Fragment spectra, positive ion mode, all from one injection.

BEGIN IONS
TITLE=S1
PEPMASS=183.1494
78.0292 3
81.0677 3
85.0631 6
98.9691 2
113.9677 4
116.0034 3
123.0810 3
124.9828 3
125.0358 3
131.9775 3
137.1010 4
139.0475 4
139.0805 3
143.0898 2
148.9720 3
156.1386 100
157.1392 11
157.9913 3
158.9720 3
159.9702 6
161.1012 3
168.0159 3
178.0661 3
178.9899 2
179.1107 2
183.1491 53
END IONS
C10H19N2O+; most likely C10H18N2O as [M+H]+. No structure assigned. This scan alone may not settle the call. Retention 180 s.
Peak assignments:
156.1386 C9H18NO+ (HCN lost)
183.1491 C10H19N2O+ (precursor)

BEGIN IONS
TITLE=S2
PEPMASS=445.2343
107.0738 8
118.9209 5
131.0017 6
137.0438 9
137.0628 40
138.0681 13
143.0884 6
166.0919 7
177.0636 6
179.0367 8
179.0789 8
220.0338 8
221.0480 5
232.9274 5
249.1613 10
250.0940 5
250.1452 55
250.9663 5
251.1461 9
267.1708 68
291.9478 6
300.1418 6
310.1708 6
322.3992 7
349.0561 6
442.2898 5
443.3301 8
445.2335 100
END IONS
C24H33N2O6+; most likely C24H32N2O6 as [M+H]+. No structure assigned. Retention 186 s.
Possible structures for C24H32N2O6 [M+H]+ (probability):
JBIR-94, COc1cc(CCC(=O)NCCCCNC(=O)CCc2ccc(O)c(OC)c2)ccc1O, p=39%
other, p=61%
Peak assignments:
137.0438 C4H9O5+
249.1613 C14H21N2O2+
250.1452 C14H20NO3+
267.1708 C14H23N2O3+
445.2335 C24H33N2O6+ (precursor)

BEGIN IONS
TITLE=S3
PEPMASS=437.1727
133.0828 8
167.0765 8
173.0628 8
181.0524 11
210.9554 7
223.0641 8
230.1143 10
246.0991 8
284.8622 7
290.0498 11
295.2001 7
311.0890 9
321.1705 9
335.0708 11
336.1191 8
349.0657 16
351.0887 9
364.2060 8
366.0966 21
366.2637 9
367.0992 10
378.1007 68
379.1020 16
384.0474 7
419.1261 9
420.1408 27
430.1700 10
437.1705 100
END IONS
Best ion formula, uncertain: C24H25N2O6+. This scan alone may not settle the call. Retention 189 s.

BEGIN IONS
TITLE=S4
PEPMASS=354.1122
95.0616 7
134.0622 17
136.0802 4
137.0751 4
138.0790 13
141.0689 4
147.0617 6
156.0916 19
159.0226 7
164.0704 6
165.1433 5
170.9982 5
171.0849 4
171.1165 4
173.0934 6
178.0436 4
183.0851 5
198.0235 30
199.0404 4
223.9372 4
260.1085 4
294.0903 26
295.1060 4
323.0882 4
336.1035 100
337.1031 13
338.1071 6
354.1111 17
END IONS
Mass differences fit H2O to 336.1035, C2H4O2 to 294.0903. Fragments with one fitting formula: 95.0616 C5H7N2+. Retention 190 s.

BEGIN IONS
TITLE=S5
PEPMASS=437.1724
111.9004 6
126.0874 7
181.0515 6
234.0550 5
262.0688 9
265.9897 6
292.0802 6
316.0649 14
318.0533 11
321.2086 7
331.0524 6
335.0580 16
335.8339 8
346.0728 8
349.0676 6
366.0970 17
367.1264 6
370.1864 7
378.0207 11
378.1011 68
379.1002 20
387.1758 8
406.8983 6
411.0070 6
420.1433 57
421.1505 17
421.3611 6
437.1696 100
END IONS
Best ion formula, uncertain: C24H25N2O6+. This scan alone may not settle the call. Retention 190 s.

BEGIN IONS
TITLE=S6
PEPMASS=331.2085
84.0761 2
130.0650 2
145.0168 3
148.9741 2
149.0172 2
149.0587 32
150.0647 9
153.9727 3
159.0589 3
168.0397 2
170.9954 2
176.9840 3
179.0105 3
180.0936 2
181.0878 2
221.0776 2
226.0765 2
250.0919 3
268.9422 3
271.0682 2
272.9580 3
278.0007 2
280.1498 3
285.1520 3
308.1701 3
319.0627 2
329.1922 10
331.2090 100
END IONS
Fragments with one fitting formula: 130.0650 C9H8N+. Retention 190 s.

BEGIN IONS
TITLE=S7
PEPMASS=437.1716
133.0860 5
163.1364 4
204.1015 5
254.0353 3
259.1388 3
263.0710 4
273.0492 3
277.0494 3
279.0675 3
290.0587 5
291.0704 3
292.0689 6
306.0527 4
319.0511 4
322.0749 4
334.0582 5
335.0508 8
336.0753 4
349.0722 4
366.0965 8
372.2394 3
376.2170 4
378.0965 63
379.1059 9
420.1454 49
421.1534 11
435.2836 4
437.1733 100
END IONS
Best ion formula, uncertain: C24H25N2O6+. Retention 191 s.
Peak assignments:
204.1015 C12H14NO2+
263.0710 C17H11O3+
273.0492 C13H9N2O5+
277.0494 C17H9O4+
279.0675 C17H11O4+
349.0722 C20H13O6+ (C4H12N2 lost)
366.0965 C20H16NO6+ (C4H9N lost)
378.0965 C21H16NO6+ (C3H9N lost)
420.1454 C24H22NO6+ (NH3 lost)
437.1733 C24H25N2O6+ (precursor)

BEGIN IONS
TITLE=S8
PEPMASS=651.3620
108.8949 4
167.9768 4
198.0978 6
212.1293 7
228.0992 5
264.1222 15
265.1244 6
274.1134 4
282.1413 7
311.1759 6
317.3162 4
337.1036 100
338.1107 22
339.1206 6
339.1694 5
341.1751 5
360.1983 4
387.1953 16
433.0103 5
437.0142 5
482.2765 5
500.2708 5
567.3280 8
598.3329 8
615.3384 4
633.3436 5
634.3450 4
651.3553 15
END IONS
C32H51N4O10+; most likely C32H50N4O10 as [M+H]+. No structure assigned. This scan alone may not settle the call. Retention 191 s.
Possible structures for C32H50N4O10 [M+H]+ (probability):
CC(C)CC(NC(=O)C(Cc1ccccc1)NCC(=O)C(O)C(O)C(O)CO)C(=O)NC(CC(C)C)C(=O)N1CCCC1C(=O)O (in silico), p=14%
other, p=86%
Peak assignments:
198.0978 C6H16NO6+
212.1293 C11H18NO3+
264.1222 C14H18NO4+
274.1134 C8H20NO9+
311.1759 C19H23N2O2+
317.3162 C18H41N2O2+
339.1694 C20H23N2O3+
360.1983 C12H30N3O9+
387.1953 C14H31N2O10+
482.2765 C25H40NO8+
567.3280 C29H47N2O9+ (C3H4N2O lost)
598.3329 C29H48N3O10+ (C3H3N lost)
615.3384 C32H47N4O8+ (2 H2O lost)
651.3553 C32H51N4O10+ (precursor)

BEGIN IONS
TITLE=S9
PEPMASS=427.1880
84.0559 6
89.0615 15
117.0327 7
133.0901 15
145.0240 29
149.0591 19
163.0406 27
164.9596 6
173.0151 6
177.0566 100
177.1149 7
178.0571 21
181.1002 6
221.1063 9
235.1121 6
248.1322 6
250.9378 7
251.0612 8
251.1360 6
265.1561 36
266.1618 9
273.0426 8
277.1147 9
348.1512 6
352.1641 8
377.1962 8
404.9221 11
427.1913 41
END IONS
C23H27N2O6+; most likely C23H26N2O6 as [M+H]+. No structure assigned. Retention 192 s.
Possible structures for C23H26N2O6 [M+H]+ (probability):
COc1cc(C=CC(=O)NCCCCNC(=O)C=Cc2ccc(O)c(O)c2)ccc1O (in silico), p=19%
other, p=81%
Peak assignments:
117.0327 C8H5O+
145.0240 C4H5N2O4+
149.0591 C9H9O2+
181.1002 C14H13+
221.1063 C15H13N2+
235.1121 C17H15O+
265.1561 C14H21N2O3+
427.1913 C23H27N2O6+ (precursor)

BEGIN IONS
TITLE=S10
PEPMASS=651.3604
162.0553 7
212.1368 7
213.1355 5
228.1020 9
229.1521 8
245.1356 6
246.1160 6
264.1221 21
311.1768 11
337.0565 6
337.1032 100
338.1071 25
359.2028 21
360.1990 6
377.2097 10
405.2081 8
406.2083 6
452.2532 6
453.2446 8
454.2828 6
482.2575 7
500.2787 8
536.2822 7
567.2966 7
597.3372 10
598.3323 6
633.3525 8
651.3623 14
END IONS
C32H51N4O10+; most likely C32H50N4O10 as [M+H]+. No structure assigned. This scan alone may not settle the call. Retention 192 s.
Possible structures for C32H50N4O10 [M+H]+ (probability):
CC(C)CC(NC(=O)C(Cc1ccccc1)NCC(=O)C(O)C(O)C(O)CO)C(=O)NC(CC(C)C)C(=O)N1CCCC1C(=O)O (in silico), p=14%
other, p=86%
Peak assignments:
162.0553 C9H8NO2+
213.1355 C9H17N4O2+
228.1020 C14H14NO2+
264.1221 C14H18NO4+
311.1768 C19H23N2O2+
359.2028 C13H31N2O9+
377.2097 C20H29N2O5+
406.2083 C18H32NO9+
453.2446 C19H37N2O10+
536.2822 C28H42NO9+
597.3372 C30H49N2O10+ (C2H2N2 lost)
598.3323 C29H48N3O10+ (C3H3N lost)
633.3525 C32H49N4O9+ (H2O lost)
651.3623 C32H51N4O10+ (precursor)

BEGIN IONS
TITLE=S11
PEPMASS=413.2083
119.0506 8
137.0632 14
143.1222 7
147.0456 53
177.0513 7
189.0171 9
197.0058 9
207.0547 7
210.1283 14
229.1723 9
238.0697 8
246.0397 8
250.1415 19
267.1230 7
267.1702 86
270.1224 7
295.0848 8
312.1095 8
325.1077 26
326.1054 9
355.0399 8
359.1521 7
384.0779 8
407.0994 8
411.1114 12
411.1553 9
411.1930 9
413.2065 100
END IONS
The ion is C23H29N2O5+. This scan alone may not settle the call. Retention 193 s.

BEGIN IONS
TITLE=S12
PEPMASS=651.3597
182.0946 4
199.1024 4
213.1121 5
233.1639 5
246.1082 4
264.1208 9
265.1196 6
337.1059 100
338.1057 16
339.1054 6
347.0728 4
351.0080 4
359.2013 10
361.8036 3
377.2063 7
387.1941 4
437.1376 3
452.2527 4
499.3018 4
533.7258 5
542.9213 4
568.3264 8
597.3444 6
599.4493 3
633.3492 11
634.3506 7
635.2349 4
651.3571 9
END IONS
C32H51N4O10+; most likely C32H50N4O10 as [M+H]+. No structure assigned. This scan alone may not settle the call. Retention 193 s.
Possible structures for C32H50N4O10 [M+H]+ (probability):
CC(C)CC(NC(=O)C(Cc1ccccc1)NCC(=O)C(O)C(O)C(O)CO)C(=O)NC(CC(C)C)C(=O)N1CCCC1C(=O)O (in silico), p=13%
other, p=87%
Peak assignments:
199.1024 C4H15N4O5+
233.1639 C14H21N2O+
265.1196 C13H17N2O4+
351.0080 C13H7N2O10+
359.2013 C13H31N2O9+
387.1941 C21H27N2O5+
633.3492 C32H49N4O9+ (H2O lost)
651.3571 C32H51N4O10+ (precursor)

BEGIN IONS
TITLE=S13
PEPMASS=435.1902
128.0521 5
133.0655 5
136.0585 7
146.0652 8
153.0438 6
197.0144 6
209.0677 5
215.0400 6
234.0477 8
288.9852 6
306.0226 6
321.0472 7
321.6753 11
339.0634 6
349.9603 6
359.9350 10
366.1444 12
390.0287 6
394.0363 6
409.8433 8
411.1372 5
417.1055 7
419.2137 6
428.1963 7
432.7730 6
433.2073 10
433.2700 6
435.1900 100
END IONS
Best ion formula, uncertain: C23H28N2NaO5+. Another ion of the same compound would help confirm this. Retention 195 s.

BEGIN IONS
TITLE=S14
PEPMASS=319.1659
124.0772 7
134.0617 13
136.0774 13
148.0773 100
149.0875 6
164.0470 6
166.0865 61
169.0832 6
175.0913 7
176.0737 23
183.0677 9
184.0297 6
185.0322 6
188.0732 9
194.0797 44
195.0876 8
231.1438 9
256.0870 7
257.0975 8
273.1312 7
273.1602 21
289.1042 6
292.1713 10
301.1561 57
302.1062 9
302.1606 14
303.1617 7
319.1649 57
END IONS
C17H23N2O4+; most likely C17H22N2O4 as [M+H]+. No structure assigned. This scan alone may not settle the call. Retention 199 s.
Peak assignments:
166.0865 C9H12NO2+
194.0797 C10H12NO3+
273.1602 C16H21N2O2+ (CH2O2 lost)
301.1561 C17H21N2O3+ (H2O lost)
319.1649 C17H23N2O4+ (precursor)

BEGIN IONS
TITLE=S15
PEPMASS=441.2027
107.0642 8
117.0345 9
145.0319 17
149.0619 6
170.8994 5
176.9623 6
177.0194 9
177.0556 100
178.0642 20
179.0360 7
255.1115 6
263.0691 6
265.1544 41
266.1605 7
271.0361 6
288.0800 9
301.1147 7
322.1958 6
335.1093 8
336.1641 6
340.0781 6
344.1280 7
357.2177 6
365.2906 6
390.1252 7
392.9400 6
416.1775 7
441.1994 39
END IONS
Likely Diferuloyl putrescine, COc1cc(C=CC(=O)NCCCCNC(=O)C=Cc2ccc(O)c(OC)c2)ccc1O or a close isomer (C24H28N2O6, [M+H]+). Likely class: Cinnamic acids and derivatives. Retention 203 s.
Possible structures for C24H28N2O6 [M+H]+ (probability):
Diferuloyl putrescine, COc1cc(C=CC(=O)NCCCCNC(=O)C=Cc2ccc(O)c(OC)c2)ccc1O, p=44%
COc1ccc(C=CC(=O)NCCCCNC(=O)C=Cc2ccc(OC)c(O)c2)cc1O, p=14%
COc1cc(C=CC(=O)NCCCCNC(=O)C=Cc2cccc(O)c2OC)ccc1O, p=4%
other, p=38%
Peak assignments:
117.0345 C8H5O+
177.0194 C9H5O4+
177.0556 C10H9O3+
178.0642 C13H8N+
255.1115 C15H15N2O2+
263.0691 C17H11O3+
265.1544 C14H21N2O3+
271.0361 C13H7N2O5+
344.1280 C22H18NO3+ (C2H11NO3 lost)
357.2177 C21H29N2O3+ (C3O3 lost)
441.1994 C24H29N2O6+ (precursor)

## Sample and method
Organism or sample type: Homo sapiens
Mass spectrometer: impact
This injection: time: day 12; material: feces; extract: ethanol-water (9:1); clinical group: healthy; method: C18 reverse phase, ESI positive, Maxis Impact HD
Data set: Malawi Legume Study
MassIVE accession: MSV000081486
